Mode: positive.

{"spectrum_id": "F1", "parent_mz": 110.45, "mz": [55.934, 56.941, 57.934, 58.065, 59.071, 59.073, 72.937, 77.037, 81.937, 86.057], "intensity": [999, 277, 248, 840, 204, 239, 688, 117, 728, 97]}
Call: Formula: undetermined. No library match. Observed at 11.0 min.

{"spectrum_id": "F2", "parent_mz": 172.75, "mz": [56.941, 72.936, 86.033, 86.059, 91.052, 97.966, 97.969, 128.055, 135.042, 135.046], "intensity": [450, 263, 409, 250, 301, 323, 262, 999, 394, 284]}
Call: Formula: undetermined. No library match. Observed at 11.0 min.

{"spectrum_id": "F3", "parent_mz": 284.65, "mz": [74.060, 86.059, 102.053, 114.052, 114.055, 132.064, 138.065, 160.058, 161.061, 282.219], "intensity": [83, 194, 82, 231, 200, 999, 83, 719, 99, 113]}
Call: By mass alone: 74.060 C3H8NO+. Formula: undetermined. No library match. Observed at 11.0 min.

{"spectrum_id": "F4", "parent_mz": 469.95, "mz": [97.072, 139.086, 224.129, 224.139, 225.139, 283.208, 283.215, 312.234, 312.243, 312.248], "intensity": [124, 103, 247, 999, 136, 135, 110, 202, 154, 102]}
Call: By mass alone: 139.086 C7H11N2O+. Formula: undetermined. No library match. Observed at 11.0 min.

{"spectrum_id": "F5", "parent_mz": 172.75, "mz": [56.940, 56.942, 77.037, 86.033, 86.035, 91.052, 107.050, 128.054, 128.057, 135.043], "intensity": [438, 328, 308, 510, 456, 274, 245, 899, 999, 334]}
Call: Formula: undetermined. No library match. Observed at 11.0 min.

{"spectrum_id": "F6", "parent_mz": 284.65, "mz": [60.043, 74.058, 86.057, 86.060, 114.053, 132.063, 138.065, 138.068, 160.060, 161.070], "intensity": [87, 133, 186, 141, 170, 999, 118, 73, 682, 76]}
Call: Formula: undetermined. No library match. Observed at 11.0 min.

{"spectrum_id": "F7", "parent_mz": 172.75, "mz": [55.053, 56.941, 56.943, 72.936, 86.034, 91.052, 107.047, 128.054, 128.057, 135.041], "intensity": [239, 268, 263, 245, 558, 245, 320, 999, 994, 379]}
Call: Formula: undetermined. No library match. Observed at 11.0 min.

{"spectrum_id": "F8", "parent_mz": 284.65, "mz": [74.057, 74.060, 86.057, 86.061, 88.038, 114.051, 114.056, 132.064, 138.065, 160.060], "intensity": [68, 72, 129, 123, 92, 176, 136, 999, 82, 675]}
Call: By mass alone: 74.060 C3H8NO+. Formula: undetermined. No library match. Observed at 11.0 min.

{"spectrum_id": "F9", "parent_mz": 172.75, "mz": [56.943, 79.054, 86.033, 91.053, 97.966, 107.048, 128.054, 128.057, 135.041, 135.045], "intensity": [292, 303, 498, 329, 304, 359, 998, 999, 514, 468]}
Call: Formula: undetermined. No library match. Observed at 11.0 min.

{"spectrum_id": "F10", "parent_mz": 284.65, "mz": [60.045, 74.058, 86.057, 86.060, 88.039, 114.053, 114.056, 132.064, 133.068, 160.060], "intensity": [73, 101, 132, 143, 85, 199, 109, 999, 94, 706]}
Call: By mass alone: 60.045 C2H6NO+. Formula: undetermined. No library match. Observed at 11.0 min.

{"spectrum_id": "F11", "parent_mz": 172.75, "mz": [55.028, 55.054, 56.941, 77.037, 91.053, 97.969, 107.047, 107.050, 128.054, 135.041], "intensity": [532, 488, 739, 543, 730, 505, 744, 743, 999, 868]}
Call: Formula: undetermined. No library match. Observed at 11.1 min.

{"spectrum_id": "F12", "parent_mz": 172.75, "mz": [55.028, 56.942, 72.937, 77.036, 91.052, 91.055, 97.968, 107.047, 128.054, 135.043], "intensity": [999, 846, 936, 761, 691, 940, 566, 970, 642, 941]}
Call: Formula: undetermined. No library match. Observed at 11.1 min.

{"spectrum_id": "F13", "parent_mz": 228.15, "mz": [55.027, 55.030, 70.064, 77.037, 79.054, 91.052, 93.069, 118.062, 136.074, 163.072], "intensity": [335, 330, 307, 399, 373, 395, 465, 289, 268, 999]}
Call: Formula: undetermined. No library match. Observed at 11.1 min.

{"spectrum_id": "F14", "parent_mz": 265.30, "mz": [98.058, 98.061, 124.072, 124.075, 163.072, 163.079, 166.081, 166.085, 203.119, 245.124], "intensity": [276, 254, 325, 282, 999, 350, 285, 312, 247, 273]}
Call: Formula: undetermined. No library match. Observed at 11.1 min.

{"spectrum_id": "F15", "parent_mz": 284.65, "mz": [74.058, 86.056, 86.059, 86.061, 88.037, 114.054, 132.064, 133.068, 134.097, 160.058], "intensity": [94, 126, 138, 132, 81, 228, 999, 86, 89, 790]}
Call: Formula: undetermined. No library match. Observed at 11.1 min.

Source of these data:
Species named by the depositors: Water
Method: in-house method, reversed-phase LC-HRMS
Material: drinking water passive sampler extract
Tags: Network
